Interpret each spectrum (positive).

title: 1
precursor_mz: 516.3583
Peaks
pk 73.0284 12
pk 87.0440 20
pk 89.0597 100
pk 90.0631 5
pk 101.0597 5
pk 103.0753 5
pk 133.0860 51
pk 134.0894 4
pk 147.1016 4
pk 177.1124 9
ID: Fragments with one fitting formula: 101.0597 C5H9O2+, 89.0597 C4H9O2+, 87.0440 C4H7O2+, 73.0284 C3H5O2+. Possible markers: 89.0597 (polyethylene glycol unit). No formula scored well. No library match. Elutes at 6.7 min.

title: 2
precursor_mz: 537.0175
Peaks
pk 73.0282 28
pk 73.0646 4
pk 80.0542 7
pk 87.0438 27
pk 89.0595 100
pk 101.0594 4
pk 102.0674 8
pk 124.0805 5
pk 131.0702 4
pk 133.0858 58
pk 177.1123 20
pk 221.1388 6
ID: Fragments with one fitting formula: 89.0595 C4H9O2+, 87.0438 C4H7O2+, 73.0282 C3H5O2+. Possible markers: 89.0595 (polyethylene glycol unit). No formula scored well. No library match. Elutes at 6.7 min.

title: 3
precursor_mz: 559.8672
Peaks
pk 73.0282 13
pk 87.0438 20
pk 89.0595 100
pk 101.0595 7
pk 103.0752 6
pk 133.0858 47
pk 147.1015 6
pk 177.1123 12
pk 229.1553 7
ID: Fragments with one fitting formula: 147.1015 C7H15O3+, 103.0752 C5H11O2+, 101.0595 C5H9O2+, 89.0595 C4H9O2+, 87.0438 C4H7O2+, 73.0282 C3H5O2+. Possible markers: 89.0595 (polyethylene glycol unit). No formula scored well. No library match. Elutes at 6.7 min.

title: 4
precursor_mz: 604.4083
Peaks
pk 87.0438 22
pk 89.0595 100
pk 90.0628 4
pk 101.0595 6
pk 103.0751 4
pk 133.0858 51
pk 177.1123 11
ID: Fragments with one fitting formula: 101.0595 C5H9O2+, 89.0595 C4H9O2+, 87.0438 C4H7O2+. Possible markers: 89.0595 (polyethylene glycol unit). Candidate ion formulas, none certain: C31H58NO10+ 0.16. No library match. Elutes at 6.8 min.

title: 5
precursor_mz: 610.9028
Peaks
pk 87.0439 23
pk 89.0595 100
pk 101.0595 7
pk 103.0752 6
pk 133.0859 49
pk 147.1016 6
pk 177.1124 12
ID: Fragments with one fitting formula: 147.1016 C7H15O3+, 103.0752 C5H11O2+, 101.0595 C5H9O2+, 89.0595 C4H9O2+, 87.0439 C4H7O2+. Possible markers: 89.0595 (polyethylene glycol unit). No formula scored well. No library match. Elutes at 7.1 min.

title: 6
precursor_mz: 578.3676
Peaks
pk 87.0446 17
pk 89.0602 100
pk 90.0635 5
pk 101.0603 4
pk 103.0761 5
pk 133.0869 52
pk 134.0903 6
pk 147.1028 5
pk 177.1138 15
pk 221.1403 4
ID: Fragments with one fitting formula: 89.0602 C4H9O2+, 87.0446 C4H7O2+. Possible markers: 89.0602 (polyethylene glycol unit). No formula scored well. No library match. Elutes at 7.2 min.

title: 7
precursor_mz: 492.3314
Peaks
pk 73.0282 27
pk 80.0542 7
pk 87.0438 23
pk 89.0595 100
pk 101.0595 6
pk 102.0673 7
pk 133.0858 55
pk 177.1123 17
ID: Fragments with one fitting formula: 101.0595 C5H9O2+, 89.0595 C4H9O2+, 87.0438 C4H7O2+, 73.0282 C3H5O2+. Possible markers: 89.0595 (polyethylene glycol unit). Candidate ion formulas, none certain: C28H46NO6+ 0.27. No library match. Elutes at 7.4 min.

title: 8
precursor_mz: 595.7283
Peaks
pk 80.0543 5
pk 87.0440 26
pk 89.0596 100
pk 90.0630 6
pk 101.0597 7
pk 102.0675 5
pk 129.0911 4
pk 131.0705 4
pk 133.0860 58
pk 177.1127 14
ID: Fragments with one fitting formula: 101.0597 C5H9O2+, 89.0596 C4H9O2+, 87.0440 C4H7O2+. Possible markers: 89.0596 (polyethylene glycol unit). No formula scored well. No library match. Elutes at 7.5 min.

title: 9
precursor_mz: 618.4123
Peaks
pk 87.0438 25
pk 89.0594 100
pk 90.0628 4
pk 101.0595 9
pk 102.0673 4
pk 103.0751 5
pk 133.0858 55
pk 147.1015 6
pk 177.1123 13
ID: Fragments with one fitting formula: 147.1015 C7H15O3+, 101.0595 C5H9O2+, 89.0594 C4H9O2+, 87.0438 C4H7O2+. Possible markers: 89.0594 (polyethylene glycol unit). Candidate ion formulas, none certain: C34H56N3O7+ 0.47. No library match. Elutes at 7.5 min.

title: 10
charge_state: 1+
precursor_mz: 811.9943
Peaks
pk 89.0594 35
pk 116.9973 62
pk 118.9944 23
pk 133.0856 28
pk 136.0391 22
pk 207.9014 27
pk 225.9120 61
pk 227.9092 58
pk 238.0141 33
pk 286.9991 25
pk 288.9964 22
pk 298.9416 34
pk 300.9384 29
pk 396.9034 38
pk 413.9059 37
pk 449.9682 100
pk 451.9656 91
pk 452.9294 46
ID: Fragments with one fitting formula: 89.0594 C4H9O2+. Possible markers: 89.0594 (polyethylene glycol unit). No formula scored well. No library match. Elutes at 7.6 min.

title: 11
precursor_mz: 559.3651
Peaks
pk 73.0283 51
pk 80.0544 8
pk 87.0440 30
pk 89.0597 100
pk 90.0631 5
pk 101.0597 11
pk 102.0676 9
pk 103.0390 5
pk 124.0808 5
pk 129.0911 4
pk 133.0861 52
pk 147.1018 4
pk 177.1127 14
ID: Fragments with one fitting formula: 101.0597 C5H9O2+, 89.0597 C4H9O2+, 87.0440 C4H7O2+, 73.0283 C3H5O2+. Possible markers: 89.0597 (polyethylene glycol unit). Candidate ion formulas, none certain: C33H51O7+ 0.48. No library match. Elutes at 7.7 min.

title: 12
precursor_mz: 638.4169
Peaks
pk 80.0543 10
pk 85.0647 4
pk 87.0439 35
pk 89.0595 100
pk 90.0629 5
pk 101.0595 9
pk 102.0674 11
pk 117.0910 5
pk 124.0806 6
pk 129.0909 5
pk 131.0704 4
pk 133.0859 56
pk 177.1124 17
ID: Fragments with one fitting formula: 129.0909 C7H13O2+, 101.0595 C5H9O2+, 89.0595 C4H9O2+, 87.0439 C4H7O2+. Possible markers: 89.0595 (polyethylene glycol unit). Candidate ion formulas, none certain: C35H61NO7P+ 0.15. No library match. Elutes at 7.7 min.

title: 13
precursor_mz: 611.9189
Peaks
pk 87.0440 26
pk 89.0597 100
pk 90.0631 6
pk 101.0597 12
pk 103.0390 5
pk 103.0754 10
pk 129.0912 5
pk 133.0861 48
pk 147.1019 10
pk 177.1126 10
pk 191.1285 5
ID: Fragments with one fitting formula: 147.1019 C7H15O3+, 129.0912 C7H13O2+, 103.0754 C5H11O2+, 101.0597 C5H9O2+, 89.0597 C4H9O2+, 87.0440 C4H7O2+. Possible markers: 89.0597 (polyethylene glycol unit). No formula scored well. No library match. Elutes at 7.8 min.

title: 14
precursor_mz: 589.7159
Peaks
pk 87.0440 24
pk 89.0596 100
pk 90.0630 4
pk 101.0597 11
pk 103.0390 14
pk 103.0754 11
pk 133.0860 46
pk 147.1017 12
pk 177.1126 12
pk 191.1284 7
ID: Fragments with one fitting formula: 147.1017 C7H15O3+, 103.0754 C5H11O2+, 103.0390 C4H7O3+, 101.0597 C5H9O2+, 89.0596 C4H9O2+, 87.0440 C4H7O2+. Possible markers: 89.0596 (polyethylene glycol unit). No formula scored well. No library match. Elutes at 7.8 min.

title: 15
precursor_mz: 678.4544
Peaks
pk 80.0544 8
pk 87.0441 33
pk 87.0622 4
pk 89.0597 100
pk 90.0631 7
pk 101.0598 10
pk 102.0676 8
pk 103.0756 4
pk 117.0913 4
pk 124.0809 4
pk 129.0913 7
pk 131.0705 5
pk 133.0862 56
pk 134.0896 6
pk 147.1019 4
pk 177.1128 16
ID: Fragments with one fitting formula: 129.0913 C7H13O2+, 101.0598 C5H9O2+, 89.0597 C4H9O2+, 87.0441 C4H7O2+. Possible markers: 89.0597 (polyethylene glycol unit). No formula scored well. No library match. Elutes at 8.0 min.

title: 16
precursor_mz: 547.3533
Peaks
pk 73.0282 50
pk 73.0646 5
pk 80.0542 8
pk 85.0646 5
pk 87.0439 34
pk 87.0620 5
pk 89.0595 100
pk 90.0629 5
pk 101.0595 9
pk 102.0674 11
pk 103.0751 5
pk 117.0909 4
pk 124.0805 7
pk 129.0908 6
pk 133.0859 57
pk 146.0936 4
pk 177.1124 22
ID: Fragments with one fitting formula: 129.0908 C7H13O2+, 101.0595 C5H9O2+, 89.0595 C4H9O2+, 87.0439 C4H7O2+, 73.0646 C4H9O+, 73.0282 C3H5O2+. Possible markers: 89.0595 (polyethylene glycol unit). No formula scored well. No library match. Elutes at 8.1 min.

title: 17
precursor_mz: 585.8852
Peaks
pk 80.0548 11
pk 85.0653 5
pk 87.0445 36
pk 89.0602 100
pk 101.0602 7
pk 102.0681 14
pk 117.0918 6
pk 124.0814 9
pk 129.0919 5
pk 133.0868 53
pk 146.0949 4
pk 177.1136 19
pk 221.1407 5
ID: Fragments with one fitting formula: 101.0602 C5H9O2+, 89.0602 C4H9O2+, 87.0445 C4H7O2+, 85.0653 C5H9O+. Possible markers: 89.0602 (polyethylene glycol unit). No formula scored well. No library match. Elutes at 8.1 min.

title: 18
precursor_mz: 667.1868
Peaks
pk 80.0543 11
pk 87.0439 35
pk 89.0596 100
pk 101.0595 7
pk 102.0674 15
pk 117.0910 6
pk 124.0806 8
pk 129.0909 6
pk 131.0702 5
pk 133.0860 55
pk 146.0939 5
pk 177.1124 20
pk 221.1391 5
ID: Candidate ion formulas, none certain: C30H35O17+ 0.80. If right, neutral C30H34O17, [M+H]+. Under C30H35O17+: peaks explained: 221.1391 C10H21O5+, 177.1124 C8H17O4+, 131.0702 C6H11O3+, 129.0909 C7H13O2+, 117.0910 C6H13O2+, 101.0595 C5H9O2+, 89.0596 C4H9O2+, 87.0439 C4H7O2+. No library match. Elutes at 8.1 min.

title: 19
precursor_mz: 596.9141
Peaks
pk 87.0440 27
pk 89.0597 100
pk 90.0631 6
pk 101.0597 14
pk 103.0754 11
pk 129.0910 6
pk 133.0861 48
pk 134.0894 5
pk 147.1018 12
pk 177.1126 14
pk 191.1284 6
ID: Fragments with one fitting formula: 147.1018 C7H15O3+, 129.0910 C7H13O2+, 103.0754 C5H11O2+, 101.0597 C5H9O2+, 89.0597 C4H9O2+, 87.0440 C4H7O2+. Possible markers: 89.0597 (polyethylene glycol unit). No formula scored well. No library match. Elutes at 8.2 min.

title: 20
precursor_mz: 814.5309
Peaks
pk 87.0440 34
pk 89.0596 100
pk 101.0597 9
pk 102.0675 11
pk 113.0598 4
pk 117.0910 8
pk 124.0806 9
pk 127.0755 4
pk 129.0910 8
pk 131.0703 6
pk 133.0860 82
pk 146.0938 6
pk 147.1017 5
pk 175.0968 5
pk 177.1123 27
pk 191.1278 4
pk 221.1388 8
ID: Fragments with one fitting formula: 147.1017 C7H15O3+, 131.0703 C6H11O3+, 129.0910 C7H13O2+, 117.0910 C6H13O2+, 101.0597 C5H9O2+, 89.0596 C4H9O2+, 87.0440 C4H7O2+. Possible markers: 89.0596 (polyethylene glycol unit). No formula scored well. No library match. Elutes at 8.3 min.

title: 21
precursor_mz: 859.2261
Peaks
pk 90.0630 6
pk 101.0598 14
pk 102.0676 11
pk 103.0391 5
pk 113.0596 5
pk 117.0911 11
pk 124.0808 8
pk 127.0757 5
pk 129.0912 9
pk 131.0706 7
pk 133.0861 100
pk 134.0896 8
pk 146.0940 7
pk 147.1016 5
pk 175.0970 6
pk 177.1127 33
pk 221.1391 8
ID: Fragments with one fitting formula: 147.1016 C7H15O3+, 131.0706 C6H11O3+, 129.0912 C7H13O2+, 117.0911 C6H13O2+, 103.0391 C4H7O3+, 101.0598 C5H9O2+. No formula scored well. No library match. Elutes at 8.3 min.

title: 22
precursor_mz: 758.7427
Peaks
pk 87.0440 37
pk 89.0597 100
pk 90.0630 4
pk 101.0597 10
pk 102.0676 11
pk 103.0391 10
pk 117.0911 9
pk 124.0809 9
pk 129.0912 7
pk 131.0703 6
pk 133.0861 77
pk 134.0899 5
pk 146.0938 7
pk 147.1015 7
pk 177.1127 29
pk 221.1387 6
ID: Fragments with one fitting formula: 147.1015 C7H15O3+, 131.0703 C6H11O3+, 129.0912 C7H13O2+, 117.0911 C6H13O2+, 103.0391 C4H7O3+, 101.0597 C5H9O2+, 89.0597 C4H9O2+, 87.0440 C4H7O2+. Possible markers: 89.0597 (polyethylene glycol unit). No formula scored well. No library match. Elutes at 8.3 min.

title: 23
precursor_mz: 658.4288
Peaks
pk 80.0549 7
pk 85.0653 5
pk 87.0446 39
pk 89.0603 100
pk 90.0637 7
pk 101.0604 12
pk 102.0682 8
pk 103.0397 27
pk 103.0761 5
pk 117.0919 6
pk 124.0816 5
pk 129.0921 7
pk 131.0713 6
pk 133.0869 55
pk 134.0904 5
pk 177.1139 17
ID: Fragments with one fitting formula: 103.0761 C5H11O2+, 103.0397 C4H7O3+, 101.0604 C5H9O2+, 89.0603 C4H9O2+, 87.0446 C4H7O2+, 85.0653 C5H9O+. Possible markers: 89.0603 (polyethylene glycol unit). No formula scored well. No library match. Elutes at 8.3 min.

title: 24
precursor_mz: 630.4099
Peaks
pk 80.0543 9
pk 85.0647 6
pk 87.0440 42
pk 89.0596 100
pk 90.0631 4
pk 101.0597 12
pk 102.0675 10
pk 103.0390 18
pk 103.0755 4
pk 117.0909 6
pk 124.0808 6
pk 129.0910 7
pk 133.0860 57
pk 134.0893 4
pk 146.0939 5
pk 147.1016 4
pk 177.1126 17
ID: Fragments with one fitting formula: 129.0910 C7H13O2+, 117.0909 C6H13O2+, 103.0390 C4H7O3+, 101.0597 C5H9O2+, 89.0596 C4H9O2+, 87.0440 C4H7O2+, 85.0647 C5H9O+. Possible markers: 89.0596 (polyethylene glycol unit). Candidate ion formulas, none certain: C33H57N3NaO7+ 0.10. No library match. Elutes at 8.4 min.

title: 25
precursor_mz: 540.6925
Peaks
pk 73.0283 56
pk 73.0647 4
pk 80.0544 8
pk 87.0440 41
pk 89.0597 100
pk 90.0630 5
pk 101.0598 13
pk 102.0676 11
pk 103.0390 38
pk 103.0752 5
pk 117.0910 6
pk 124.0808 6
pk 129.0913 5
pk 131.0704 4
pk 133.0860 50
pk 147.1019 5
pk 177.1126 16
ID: Fragments with one fitting formula: 147.1019 C7H15O3+, 129.0913 C7H13O2+, 117.0910 C6H13O2+, 103.0752 C5H11O2+, 103.0390 C4H7O3+, 101.0598 C5H9O2+, 89.0597 C4H9O2+, 87.0440 C4H7O2+, 73.0283 C3H5O2+. Possible markers: 89.0597 (polyethylene glycol unit). No formula scored well. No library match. Elutes at 8.4 min.

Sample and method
Sample origin: Escherichia coli
Instrument: Orbitrap ID-X
Study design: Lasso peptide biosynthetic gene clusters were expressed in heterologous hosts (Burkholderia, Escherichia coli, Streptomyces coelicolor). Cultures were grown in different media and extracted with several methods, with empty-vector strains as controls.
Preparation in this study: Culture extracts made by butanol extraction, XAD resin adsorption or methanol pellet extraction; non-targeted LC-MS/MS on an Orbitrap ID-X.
This injection: extract: XAD resin; method: Orbitrap ID-X LC-MS/MS
Study: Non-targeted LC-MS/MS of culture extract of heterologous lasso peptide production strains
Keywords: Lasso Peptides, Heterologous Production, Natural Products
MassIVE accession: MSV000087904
